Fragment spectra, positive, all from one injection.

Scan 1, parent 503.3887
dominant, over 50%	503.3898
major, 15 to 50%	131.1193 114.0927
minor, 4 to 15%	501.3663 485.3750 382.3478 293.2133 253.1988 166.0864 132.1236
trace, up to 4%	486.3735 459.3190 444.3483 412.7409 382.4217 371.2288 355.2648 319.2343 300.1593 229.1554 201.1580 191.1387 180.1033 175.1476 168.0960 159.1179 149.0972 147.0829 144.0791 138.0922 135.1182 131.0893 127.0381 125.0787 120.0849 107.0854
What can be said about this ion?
Neutral losses: H2O to 485.3750. Formula candidates: C30H51N2O4+ (62% of fragment height). Top candidate: [M+H]+ of C30H50N2O4. If C30H51N2O4+: fragment formulas: 485.3750 C30H49N2O3+, 444.3483 C28H46NO3+, 382.3478 C27H44N+, 355.2648 C24H35O2+, 293.2133 C18H29O3+, 229.1554 C11H21N2O3+, 191.1387 C8H19N2O3+, 180.1033 C10H14NO2+, 166.0864 C9H12NO2+, 159.1179 C12H15+, 149.0972 C10H13O+, 138.0922 C8H12NO+, 135.1182 C10H15+, 131.1193 C6H15N2O+, 114.0927 C6H12NO+, 107.0854 C8H11+. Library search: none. RT = 6.1 min

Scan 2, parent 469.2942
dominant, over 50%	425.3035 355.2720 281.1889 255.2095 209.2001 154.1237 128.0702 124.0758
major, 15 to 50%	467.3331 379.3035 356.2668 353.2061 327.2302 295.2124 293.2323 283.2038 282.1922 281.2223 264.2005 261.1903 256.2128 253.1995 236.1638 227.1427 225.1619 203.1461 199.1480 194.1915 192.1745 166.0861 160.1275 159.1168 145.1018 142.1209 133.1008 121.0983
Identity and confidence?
Neutral losses: CO2 to 425.3035. Small ions: 159.1168 C12H15+, 154.1237 C9H16NO+, 145.1018 C11H13+, 133.1008 C10H13+. No formula scored well. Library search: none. RT = 6.1 min

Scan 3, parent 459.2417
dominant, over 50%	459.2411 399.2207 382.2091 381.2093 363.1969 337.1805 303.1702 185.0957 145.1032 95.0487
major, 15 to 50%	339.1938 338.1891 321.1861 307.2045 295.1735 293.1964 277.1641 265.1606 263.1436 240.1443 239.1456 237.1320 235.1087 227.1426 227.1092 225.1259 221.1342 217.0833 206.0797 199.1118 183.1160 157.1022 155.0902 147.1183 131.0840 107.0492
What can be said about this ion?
Tentative composition C26H35O7+. RT = 6.0 min

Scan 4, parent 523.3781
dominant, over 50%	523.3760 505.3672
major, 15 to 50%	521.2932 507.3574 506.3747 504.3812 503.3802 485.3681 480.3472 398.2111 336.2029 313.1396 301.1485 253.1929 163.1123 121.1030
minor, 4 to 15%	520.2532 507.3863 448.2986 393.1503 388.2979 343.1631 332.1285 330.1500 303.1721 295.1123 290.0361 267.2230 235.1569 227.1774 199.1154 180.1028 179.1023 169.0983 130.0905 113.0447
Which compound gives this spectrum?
Neutral losses: H2O to 505.3672. Formula candidates: C29H51N2O6+ (48% of fragment height). Top candidate: [M+H]+ of C29H50N2O6. If C29H51N2O6+: fragments: 505.3672 C29H49N2O5+, 313.1396 C14H21N2O6+, 253.1929 C14H25N2O2+, 227.1774 C12H23N2O2+, 180.1028 C10H14NO2+, 169.0983 C8H13N2O2+, 163.1123 C11H15O+. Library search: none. RT = 6.5 min

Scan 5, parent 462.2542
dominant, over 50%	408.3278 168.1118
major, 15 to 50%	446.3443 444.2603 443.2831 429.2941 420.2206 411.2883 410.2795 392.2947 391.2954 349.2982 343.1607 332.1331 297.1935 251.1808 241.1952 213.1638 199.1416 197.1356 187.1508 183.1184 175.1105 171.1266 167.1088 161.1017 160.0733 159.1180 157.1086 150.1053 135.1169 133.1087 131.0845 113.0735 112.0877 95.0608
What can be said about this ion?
Tentative composition C25H36NO7+. This ion alone may not settle the call. Much of the strong signal is not assigned to this ion. RT = 6.7 min

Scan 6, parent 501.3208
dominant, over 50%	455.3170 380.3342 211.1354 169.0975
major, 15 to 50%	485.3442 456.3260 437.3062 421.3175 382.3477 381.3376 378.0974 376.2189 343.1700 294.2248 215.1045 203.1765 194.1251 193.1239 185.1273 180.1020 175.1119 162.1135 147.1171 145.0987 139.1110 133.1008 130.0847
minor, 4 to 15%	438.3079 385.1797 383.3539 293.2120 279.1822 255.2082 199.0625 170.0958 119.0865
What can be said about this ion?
Small ions: 162.1135 C7H16NO3+, 147.1171 C11H15+, 119.0865 C9H11+. No formula scored well. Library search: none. RT = 5.9 min

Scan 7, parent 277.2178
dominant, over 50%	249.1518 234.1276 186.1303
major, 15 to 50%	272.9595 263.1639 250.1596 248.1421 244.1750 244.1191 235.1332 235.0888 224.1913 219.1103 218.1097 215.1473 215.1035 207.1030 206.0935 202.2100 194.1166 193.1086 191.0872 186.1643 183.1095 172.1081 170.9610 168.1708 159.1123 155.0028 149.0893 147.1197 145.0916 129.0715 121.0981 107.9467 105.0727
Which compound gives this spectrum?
Tentative composition C18H29O2+. Much of the strong signal is not assigned to this ion. RT = 6.2 min

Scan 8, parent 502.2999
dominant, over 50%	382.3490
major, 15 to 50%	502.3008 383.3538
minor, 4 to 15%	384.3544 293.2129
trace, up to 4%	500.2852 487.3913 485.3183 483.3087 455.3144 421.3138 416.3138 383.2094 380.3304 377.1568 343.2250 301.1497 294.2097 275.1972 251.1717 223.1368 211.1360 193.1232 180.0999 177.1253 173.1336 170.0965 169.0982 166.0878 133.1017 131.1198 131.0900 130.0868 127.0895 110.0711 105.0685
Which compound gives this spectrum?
Tentative composition C27H45NNaO4S+. This ion alone may not settle the call. Much of the strong signal is not assigned to this ion. RT = 6.0 min

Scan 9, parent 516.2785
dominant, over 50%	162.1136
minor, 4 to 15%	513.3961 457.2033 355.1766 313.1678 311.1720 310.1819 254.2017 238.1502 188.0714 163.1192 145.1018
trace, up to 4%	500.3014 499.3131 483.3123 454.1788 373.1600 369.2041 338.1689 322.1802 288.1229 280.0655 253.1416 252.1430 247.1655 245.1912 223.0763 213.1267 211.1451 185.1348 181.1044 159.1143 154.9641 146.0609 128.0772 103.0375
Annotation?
Neutral losses: C3H9N to 457.2033. Small ions: 162.1136 C7H16NO3+. No formula scored well. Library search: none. RT = 6.6 min

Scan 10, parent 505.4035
dominant, over 50%	505.4034 [C30H53N2O4+ precursor] 382.3501 [C27H44N+]
major, 15 to 50%	503.3011 502.3009 383.3526 [C24H47O3+] 131.1184 [C6H15N2O+] 114.0910 [C6H12NO+]
minor, 4 to 15%	488.4033 487.3911 [C30H51N2O3+ (H2O lost)] 410.3072 [C27H40NO2+ (C3H13NO2 lost)] 384.3461 357.2813 [C24H37O2+] 353.2502 343.1715 319.1512 318.2286 311.2592 [C19H35O3+] 301.1551 217.1270 185.1330 [C14H17+] 180.1028 [C10H14NO2+] 175.1508 166.0852 161.1278 159.1168 [C12H15+] 155.0837 153.0535 151.1161 149.1360 145.1028 130.0790 [C10H10+•] 123.0813 [C8H11O+] 123.0499 121.1015 [C9H13+] 121.0680 115.0943
Which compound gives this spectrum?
Tentative composition C30H53N2O4+. Estimated probability 0.80. RT = 6.0 min.
Candidates for C30H52N2O4 [M+H]+, with the chance of each: CC(CCC(=O)NCCCCCC(N)=O)C1CCC2C3C(O)CC4CC(O)CCC4(C)C3CCC12C: 0.16; CC(CCC(=O)N1CCN(CCO)CC1)C1CCC2C3CCC4CC(O)CCC4(C)C3CC(O)C12C: 0.10; CC(=O)NCCCCNC(=O)CCC(C)C1CCC2C3CC(O)C4CC(O)CCC4(C)C3CCC12C (in silico): 0.05; CC(=O)NCCCCNC(=O)CCC(C)C1CCC2C3CCC4CC(O)CCC4(C)C3CC(O)C12C (in silico): 0.05; CC(CCC(=O)NCCN1CCOCC1)C1CCC2C3CCC4CC(O)CCC4(C)C3CC(O)C12C: 0.04; not listed: 0.60

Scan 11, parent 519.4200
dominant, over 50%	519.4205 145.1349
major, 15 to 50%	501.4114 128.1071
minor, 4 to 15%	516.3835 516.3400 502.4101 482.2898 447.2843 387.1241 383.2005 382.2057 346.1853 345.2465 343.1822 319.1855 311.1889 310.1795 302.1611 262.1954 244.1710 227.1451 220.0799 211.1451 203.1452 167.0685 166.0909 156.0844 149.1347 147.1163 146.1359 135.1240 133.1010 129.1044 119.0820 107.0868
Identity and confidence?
Tentative composition C31H55N2O4+. RT = 6.2 min

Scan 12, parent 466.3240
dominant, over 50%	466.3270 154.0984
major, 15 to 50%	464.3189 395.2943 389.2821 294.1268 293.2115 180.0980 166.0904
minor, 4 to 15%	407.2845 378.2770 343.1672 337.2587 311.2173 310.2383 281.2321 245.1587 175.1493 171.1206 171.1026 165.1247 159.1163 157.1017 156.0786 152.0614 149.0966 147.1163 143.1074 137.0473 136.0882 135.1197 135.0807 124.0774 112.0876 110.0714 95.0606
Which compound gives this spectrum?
Small ions: 171.1026 C9H15O3+, 157.1017 C12H13+, 143.1074 C8H15O2+, 110.0714 C5H8N3+, 95.0606 C5H7N2+. Commonly read as 110.0714 (histidine immonium), though other structures fit. No formula scored well. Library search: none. RT = 6.0 min

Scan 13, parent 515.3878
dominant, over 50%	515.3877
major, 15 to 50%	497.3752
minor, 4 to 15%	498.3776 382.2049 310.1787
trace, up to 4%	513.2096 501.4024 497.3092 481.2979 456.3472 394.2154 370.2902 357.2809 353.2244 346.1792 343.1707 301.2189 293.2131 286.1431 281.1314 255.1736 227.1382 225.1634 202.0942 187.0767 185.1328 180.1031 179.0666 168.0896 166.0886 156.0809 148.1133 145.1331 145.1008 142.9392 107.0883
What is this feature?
Tentative composition C31H51N2O4+. RT = 6.2 min

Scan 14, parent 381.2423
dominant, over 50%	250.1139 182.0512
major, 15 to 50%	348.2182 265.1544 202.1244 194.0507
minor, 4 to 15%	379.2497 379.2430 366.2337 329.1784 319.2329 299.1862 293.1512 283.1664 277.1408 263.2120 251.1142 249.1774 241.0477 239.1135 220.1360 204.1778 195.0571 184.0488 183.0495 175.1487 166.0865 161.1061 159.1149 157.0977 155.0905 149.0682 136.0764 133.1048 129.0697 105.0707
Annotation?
Tentative composition C23H34NaO3+. Much of the strong signal is not assigned to this ion. RT = 5.9 min

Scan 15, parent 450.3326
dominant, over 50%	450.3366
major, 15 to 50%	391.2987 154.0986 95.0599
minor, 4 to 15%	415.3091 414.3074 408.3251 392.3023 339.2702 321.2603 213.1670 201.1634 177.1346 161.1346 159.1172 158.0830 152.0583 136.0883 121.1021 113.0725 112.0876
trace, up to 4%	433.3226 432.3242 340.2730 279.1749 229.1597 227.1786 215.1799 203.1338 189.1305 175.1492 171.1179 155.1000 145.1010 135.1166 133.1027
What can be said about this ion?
Small ions: 171.1179 C13H15+, 159.1172 C12H15+, 145.1010 C11H13+, 135.1166 C10H15+, 121.1021 C9H13+, 95.0599 C5H7N2+. No formula scored well. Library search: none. RT = 6.5 min

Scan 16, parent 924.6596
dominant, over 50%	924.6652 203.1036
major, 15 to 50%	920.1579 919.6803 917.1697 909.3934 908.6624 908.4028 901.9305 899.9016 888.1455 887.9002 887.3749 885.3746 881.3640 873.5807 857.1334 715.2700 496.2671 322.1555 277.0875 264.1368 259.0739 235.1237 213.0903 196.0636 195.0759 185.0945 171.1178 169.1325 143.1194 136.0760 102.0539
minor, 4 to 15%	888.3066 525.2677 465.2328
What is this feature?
Small ions: 171.1178 C13H15+, 143.1194 C7H15N2O+. No formula scored well. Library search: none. RT = 6.2 min

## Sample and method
Organisms in the study include: Homo sapiens, Rattus norvegicus
Instrument: maXis
Preparation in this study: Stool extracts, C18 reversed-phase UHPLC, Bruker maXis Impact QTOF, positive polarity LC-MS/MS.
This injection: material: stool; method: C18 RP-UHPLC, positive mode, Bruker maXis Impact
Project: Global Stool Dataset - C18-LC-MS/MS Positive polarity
Tags: Stool
Accession: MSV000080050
